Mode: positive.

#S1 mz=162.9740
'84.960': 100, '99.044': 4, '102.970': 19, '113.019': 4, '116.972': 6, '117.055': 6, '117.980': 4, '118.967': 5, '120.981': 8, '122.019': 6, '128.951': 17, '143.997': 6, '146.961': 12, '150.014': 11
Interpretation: Reads as inorganic or metal-containing ion. (p = 0.80). tR 0.3 min.

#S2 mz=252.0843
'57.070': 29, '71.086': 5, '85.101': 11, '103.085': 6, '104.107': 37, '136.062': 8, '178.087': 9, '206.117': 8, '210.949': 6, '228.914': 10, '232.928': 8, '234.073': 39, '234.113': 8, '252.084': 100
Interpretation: Ion formula probably C10H15NNaO5+. Another ion of the same compound would help confirm this. (p = 0.68). tR 0.5 min.
Annotated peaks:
  252.084 = precursor
  234.073 = C10H13NNaO4+ (H2O lost)
  178.087 = C10H12NO2+ (H3NaO3 lost)
  85.101 = C6H13+
  71.086 = C5H11+
  57.070 = C4H9+

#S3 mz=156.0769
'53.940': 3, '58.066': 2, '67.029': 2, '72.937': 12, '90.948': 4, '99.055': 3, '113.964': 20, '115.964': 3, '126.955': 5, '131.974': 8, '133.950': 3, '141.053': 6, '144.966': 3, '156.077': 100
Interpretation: Ion C6H10N3O2+, likely [M+H]+ of C6H9N3O2; structure open. tR 0.7 min.

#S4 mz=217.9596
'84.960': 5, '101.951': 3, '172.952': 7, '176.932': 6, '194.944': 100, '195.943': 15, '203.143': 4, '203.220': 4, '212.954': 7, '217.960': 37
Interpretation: Reads as inorganic or metal-containing ion. (p = 0.80). tR 0.9 min.

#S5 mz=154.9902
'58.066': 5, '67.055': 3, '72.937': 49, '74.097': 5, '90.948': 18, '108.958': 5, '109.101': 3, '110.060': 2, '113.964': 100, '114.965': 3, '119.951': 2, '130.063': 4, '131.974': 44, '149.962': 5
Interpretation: Reads as inorganic or metal-containing ion. (p = 0.80). tR 1.5 min.

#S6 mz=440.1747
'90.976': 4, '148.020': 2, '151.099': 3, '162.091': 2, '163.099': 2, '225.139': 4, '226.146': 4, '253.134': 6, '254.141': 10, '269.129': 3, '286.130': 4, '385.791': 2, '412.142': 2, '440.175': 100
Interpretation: Precursor loses C2H4 to 412.142. tR 2.2 min.

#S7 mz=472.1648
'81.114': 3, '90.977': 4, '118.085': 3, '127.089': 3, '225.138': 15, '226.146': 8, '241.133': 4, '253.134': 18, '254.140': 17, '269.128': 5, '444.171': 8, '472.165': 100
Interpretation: Precursor loses CO to 444.171. tR 2.9 min.

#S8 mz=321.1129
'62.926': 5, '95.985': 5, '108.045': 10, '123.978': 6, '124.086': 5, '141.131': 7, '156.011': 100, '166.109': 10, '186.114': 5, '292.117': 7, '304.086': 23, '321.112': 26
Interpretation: Ion C13H17N6O2S+, likely [M+H]+ of C13H16N6O2S; structure open. Class: Benzene and substituted derivatives. (p = 0.89). tR 3.0 min.
Candidates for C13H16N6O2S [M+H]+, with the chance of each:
  Cc1cc(C)nc(NC(N)=NS(=O)(=O)c2ccc(N)cc2)n1 (in silico), p=23%
  something else, p=77%
Annotated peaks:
  321.112 = precursor
  304.086 = C13H14N5O2S+ (NH3 lost)
  166.109 = C7H12N5+
  156.011 = C6H6NO2S+
  124.086 = C6H10N3+
  108.045 = C6H6NO+

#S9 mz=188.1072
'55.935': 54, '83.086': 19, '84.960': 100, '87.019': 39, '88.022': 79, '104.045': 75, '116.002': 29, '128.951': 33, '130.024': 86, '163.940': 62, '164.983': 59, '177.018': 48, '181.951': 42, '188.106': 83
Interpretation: Ion formula probably C12H14NO+. This scan alone may not settle the call. Some main peaks are unassigned, so the spectrum may be mixed. tR 3.3 min.

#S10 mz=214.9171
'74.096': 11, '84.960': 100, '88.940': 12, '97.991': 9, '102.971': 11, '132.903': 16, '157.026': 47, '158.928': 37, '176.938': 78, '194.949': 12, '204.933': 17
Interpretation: Reads as inorganic or metal-containing ion. (p = 0.80). tR 3.5 min.

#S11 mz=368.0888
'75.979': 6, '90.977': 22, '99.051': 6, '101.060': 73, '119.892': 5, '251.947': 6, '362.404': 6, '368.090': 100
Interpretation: Ion C18H19KNO5+, likely [M+K]+ of C18H19NO5; structure open. Another ion of the same compound would help confirm this. (p = 0.88). tR 3.7 min.
Annotated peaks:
  368.090 = precursor
  101.060 = C5H9O2+

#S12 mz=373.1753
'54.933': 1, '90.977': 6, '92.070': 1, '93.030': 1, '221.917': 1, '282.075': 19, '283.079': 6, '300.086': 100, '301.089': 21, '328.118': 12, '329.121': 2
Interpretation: Tentative formulas, best first: C20H25N2O5+, score 0.31. Precursor loses C2H7N to 328.118. tR 3.8 min.

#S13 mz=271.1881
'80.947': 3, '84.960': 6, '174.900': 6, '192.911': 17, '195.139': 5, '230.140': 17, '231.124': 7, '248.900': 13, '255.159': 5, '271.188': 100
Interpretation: Ion formula probably C13H28NaO4+. Another ion of the same compound would help confirm this. tR 4.1 min.

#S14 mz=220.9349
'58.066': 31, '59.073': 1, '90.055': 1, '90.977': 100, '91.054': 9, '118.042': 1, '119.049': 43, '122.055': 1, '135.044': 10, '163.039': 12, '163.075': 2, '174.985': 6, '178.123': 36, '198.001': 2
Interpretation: No confident match or formula. tR 4.2 min.

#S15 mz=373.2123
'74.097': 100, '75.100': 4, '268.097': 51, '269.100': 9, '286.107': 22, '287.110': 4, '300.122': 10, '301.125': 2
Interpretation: Tentative formulas, best first: C21H29N2O4+, score 0.20. tR 4.3 min.

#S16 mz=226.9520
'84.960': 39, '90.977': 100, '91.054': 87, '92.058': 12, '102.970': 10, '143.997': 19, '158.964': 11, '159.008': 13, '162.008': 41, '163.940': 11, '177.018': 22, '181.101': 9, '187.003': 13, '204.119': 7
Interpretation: Probably not a sample metabolite as such: salt cluster ion, C3HO4F3Na3+. (p = 0.94). tR 4.4 min.

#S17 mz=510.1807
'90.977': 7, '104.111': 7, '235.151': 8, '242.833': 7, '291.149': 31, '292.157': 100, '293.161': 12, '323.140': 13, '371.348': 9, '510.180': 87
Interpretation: Tentative formulas, best first: C28H27F3N3OS+, score 0.50. tR 4.4 min.

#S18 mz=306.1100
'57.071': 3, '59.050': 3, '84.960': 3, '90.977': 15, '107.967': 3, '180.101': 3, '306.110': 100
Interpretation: No confident match or formula. tR 4.4 min.

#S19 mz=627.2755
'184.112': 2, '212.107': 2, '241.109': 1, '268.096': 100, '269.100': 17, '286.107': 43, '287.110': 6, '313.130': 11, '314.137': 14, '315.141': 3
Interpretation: Ion formula probably C29H48KO12+. Another ion of the same compound would help confirm this. tR 4.7 min.

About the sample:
Organism or sample type: Mus musculus
Instrument: Q Exactive
Study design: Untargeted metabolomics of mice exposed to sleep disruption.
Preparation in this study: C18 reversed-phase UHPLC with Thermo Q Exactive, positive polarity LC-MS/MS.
Strain: C57BL/6N
Method: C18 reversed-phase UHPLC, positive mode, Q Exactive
Run type: standard
Material: standard mix
Study: ONR MouseStudy
